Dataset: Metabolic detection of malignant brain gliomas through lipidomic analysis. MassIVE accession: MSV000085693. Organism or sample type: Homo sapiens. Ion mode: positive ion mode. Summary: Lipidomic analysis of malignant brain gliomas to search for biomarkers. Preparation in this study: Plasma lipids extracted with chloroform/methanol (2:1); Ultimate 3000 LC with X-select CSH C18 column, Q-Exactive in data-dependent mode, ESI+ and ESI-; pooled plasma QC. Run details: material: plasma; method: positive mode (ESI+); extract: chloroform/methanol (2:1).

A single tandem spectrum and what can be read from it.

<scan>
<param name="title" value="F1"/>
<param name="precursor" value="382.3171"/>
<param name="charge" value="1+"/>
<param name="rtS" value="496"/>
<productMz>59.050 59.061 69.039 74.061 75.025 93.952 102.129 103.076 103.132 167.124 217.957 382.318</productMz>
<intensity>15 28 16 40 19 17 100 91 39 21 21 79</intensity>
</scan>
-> Fragments with one fitting formula: 103.076 C5H11O2+, 102.129 C6H16N+, 74.061 C3H8NO+, 59.061 C2H7N2+.
